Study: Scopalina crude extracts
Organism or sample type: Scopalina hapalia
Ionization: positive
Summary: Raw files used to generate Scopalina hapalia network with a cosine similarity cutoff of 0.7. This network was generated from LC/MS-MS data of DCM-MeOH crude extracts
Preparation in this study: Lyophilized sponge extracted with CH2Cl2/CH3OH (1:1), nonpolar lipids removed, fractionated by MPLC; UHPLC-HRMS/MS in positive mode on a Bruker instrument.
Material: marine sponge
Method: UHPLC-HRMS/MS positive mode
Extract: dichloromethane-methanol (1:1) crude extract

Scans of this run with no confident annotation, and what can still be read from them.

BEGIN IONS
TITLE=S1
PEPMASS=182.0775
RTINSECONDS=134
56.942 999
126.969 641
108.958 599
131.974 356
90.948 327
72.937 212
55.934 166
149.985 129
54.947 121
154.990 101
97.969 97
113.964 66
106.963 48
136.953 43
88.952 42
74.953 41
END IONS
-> Ion formula C7H13NNaO3+; adduct and structure open. Another ion of the same compound would help confirm this. Much of the strong signal is not assigned to this ion.

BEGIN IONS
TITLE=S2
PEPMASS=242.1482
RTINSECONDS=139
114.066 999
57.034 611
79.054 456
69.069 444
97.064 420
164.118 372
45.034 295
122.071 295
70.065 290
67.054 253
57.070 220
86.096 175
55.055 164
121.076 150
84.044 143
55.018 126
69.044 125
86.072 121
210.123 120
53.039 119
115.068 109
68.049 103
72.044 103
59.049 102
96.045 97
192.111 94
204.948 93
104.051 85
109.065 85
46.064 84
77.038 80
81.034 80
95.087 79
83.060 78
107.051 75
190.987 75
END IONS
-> C11H20N3O3+; most likely C11H19N3O3 as [M+H]+. No structure assigned.
Annotated peaks: m/z 210.123 C10H16N3O2+ (loss of CH4O); m/z 164.118 C9H14N3+ (loss of C2H6O3); m/z 122.071 C6H8N3+ (loss of C5H12O3); m/z 121.076 C7H9N2+ (loss of C4H11NO3); m/z 114.066 C4H8N3O+ (loss of C7H12O2); m/z 109.065 C7H9O+ (loss of C4H11N3O2); m/z 104.051 C7H6N+ (loss of C4H14N2O3); m/z 97.064 C6H9O+ (loss of C5H11N3O2); m/z 96.045 C5H6NO+ (loss of C6H14N2O2); m/z 95.087 C7H11+ (loss of C4H9N3O3); m/z 86.096 C5H12N+ (loss of C6H8N2O3); m/z 86.072 C3H8N3+ (loss of C8H12O3); m/z 84.044 C4H6NO+ (loss of C7H14N2O2); m/z 83.060 C4H7N2+ (loss of C7H13NO3); m/z 81.034 C5H5O+ (loss of C6H15N3O2); m/z 79.054 C6H7+ (loss of C5H13N3O3); m/z 77.038 C6H5+ (loss of C5H15N3O3); m/z 72.044 C3H6NO+ (loss of C8H14N2O2); m/z 70.065 C4H8N+ (loss of C7H12N2O3); m/z 69.044 C3H5N2+ (loss of C8H15NO3); m/z 68.049 C4H6N+ (loss of C7H14N2O3); m/z 67.054 C5H7+ (loss of C6H13N3O3); m/z 59.049 C3H7O+ (loss of C8H13N3O2); m/z 57.070 C4H9+ (loss of C7H11N3O3); m/z 57.034 C3H5O+ (loss of C8H15N3O2); m/z 55.055 C4H7+ (loss of C7H13N3O3); m/z 55.018 C3H3O+ (loss of C8H17N3O2); m/z 53.039 C4H5+ (loss of C7H15N3O3); m/z 45.034 C2H5O+ (loss of C9H15N3O2)

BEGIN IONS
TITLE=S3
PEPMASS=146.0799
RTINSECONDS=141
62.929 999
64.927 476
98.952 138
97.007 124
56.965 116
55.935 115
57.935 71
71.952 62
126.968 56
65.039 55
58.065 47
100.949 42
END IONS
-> Best ion formula, uncertain: C6H12NO3+. Much of the strong signal is not assigned to this ion.
